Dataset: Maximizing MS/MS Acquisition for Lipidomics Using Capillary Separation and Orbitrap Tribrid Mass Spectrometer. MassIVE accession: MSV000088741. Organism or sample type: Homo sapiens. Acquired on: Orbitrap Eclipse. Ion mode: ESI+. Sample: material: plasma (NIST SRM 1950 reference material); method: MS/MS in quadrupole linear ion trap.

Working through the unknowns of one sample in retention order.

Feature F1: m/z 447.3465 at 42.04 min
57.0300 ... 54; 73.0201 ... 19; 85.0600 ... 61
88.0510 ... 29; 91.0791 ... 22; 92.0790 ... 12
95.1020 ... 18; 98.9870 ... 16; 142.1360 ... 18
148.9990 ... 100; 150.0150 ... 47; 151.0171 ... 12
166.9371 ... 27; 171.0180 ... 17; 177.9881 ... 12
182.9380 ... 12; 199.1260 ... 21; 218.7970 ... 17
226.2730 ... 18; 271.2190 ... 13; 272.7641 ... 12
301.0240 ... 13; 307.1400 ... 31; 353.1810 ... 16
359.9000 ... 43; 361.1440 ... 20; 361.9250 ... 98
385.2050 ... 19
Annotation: Tentative composition C28H47O4+. Much of the strong signal is not assigned to this ion.

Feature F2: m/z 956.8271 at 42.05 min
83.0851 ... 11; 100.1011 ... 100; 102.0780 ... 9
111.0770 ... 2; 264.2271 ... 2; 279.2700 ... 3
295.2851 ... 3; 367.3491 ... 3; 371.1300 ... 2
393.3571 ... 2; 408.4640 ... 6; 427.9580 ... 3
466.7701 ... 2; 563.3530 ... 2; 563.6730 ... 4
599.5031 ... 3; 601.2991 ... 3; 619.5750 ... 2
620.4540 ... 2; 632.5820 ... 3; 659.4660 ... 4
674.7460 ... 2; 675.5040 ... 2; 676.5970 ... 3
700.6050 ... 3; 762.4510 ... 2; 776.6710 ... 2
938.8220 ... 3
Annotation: Tentative composition C60H110NO7+. Much of the strong signal is not assigned to this ion.

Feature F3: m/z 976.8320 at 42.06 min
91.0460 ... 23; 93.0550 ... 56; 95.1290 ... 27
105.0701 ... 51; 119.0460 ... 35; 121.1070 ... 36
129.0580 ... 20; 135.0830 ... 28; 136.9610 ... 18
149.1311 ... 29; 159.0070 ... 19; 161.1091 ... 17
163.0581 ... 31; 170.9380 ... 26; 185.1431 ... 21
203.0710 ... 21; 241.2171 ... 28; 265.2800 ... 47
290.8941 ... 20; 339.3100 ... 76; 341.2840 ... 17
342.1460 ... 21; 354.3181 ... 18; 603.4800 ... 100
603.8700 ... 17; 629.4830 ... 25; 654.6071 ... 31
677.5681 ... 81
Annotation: Tentative composition C63H110NO6+.

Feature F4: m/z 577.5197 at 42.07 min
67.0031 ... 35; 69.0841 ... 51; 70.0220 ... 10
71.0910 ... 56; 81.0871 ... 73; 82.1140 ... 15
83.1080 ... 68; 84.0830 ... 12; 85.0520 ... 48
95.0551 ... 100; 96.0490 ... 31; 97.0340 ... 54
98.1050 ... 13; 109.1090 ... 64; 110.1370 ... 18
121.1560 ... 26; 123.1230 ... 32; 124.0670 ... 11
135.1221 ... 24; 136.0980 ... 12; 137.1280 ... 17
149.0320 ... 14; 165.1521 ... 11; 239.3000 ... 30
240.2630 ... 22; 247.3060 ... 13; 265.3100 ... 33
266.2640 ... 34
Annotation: Composition C37H69O4+; not identified further. A better scan would help confirm this. Much of the strong signal is not assigned to this ion.

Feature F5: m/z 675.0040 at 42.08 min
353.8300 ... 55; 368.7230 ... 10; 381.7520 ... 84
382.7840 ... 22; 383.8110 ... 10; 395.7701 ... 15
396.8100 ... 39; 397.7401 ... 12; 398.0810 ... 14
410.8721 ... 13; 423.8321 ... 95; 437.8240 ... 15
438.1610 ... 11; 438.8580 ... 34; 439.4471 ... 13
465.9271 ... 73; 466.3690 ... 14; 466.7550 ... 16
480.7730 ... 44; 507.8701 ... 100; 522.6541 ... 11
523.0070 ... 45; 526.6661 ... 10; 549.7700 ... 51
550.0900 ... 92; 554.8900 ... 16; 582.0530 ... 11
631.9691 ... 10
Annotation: Reads as inorganic or metal-containing ion. Estimated probability 0.65.

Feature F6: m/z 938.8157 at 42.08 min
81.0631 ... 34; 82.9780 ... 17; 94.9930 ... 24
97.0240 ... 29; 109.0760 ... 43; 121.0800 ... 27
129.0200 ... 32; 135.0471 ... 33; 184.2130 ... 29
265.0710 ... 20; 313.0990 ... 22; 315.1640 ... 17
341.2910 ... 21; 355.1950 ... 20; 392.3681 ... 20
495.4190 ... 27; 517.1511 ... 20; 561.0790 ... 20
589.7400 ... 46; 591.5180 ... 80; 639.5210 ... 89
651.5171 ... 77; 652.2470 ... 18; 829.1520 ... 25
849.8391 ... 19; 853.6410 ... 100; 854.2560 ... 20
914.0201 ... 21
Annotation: Tentative composition C60H108NO6+. Much of the strong signal is not assigned to this ion.

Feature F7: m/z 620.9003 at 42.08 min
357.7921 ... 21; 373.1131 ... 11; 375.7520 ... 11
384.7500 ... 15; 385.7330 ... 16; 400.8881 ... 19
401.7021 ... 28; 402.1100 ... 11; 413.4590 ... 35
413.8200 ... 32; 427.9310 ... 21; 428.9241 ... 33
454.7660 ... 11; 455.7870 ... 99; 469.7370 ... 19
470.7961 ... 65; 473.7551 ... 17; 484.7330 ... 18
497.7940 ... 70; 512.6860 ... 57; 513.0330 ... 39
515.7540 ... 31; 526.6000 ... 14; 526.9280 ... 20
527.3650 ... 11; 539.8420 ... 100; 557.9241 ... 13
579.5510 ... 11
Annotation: Reads as inorganic or metal-containing ion. Estimated probability 0.65.

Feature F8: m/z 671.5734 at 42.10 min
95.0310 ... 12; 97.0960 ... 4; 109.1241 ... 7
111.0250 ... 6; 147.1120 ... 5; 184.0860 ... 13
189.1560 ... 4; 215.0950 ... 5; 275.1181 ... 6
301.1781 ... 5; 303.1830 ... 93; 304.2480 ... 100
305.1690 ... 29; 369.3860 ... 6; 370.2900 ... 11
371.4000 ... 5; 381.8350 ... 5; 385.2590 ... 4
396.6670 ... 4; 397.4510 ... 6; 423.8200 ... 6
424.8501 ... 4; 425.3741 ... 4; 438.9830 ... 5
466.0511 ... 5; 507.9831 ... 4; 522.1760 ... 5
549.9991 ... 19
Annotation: Composition C45H76NaO2+; not identified further. A better scan would help confirm this. Much of the strong signal is not assigned to this ion.

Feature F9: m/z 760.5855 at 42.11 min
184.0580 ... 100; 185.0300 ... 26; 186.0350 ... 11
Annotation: Tentative composition C42H83NO8P+. A better scan would help confirm this.

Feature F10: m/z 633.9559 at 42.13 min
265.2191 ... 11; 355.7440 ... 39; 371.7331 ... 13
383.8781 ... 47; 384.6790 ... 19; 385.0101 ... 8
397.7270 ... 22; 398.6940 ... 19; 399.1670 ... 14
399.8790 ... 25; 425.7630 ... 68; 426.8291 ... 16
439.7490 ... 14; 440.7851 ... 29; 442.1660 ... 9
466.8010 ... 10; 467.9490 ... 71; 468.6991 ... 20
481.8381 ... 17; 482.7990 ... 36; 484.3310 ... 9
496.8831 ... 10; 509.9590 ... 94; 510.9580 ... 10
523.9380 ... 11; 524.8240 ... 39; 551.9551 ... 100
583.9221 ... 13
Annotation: Reads as inorganic or metal-containing ion. Estimated probability 0.65.

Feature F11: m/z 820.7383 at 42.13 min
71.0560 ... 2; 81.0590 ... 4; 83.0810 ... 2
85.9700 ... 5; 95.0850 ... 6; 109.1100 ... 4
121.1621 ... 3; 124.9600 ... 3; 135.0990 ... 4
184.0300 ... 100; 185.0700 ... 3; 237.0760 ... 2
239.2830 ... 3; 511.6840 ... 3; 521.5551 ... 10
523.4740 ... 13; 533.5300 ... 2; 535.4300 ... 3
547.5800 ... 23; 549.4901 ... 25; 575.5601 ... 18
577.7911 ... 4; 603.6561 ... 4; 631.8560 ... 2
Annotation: Tentative composition C51H98NO6+.

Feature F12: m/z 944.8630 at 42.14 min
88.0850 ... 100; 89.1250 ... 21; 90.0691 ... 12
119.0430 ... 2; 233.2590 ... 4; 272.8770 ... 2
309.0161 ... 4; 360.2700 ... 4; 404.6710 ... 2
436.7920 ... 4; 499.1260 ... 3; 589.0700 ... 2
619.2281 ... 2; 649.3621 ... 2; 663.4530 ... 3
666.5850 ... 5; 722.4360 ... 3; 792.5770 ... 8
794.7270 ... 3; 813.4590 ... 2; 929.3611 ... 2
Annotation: Tentative composition C60H114NO6+. Much of the strong signal is not assigned to this ion.

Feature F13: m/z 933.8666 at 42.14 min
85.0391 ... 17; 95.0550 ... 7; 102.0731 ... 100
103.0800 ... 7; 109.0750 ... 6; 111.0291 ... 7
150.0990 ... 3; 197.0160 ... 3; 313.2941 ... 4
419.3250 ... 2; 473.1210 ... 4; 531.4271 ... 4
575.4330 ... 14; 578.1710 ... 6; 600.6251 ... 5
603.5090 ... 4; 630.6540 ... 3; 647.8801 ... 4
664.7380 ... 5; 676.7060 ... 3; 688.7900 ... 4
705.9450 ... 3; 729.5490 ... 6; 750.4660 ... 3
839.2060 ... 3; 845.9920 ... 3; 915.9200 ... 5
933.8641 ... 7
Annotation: Tentative composition C59H114NO6+. What was isolated is the M+1 isotope of that ion.

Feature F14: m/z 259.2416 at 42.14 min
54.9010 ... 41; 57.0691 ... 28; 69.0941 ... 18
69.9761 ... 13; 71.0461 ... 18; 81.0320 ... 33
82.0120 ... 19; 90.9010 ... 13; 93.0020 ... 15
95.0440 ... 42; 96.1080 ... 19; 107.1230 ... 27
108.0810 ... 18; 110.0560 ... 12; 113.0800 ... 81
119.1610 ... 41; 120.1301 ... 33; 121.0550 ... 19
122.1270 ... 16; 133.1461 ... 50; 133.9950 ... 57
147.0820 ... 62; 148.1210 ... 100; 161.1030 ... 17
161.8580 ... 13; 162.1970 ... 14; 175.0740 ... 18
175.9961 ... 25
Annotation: Tentative composition C19H31+. A better scan would help confirm this. Much of the strong signal is not assigned to this ion.

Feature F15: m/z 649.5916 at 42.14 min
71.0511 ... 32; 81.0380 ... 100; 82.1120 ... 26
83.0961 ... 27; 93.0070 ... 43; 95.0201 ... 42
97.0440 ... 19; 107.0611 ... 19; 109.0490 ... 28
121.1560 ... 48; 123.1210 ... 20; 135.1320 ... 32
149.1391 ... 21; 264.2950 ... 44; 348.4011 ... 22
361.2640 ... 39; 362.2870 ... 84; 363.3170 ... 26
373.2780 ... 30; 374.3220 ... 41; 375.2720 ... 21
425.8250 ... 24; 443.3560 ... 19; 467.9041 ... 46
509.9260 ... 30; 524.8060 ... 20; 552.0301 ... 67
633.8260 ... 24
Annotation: Composition C45H77O2+; not identified further. A better scan would help confirm this. Much of the strong signal is not assigned to this ion.
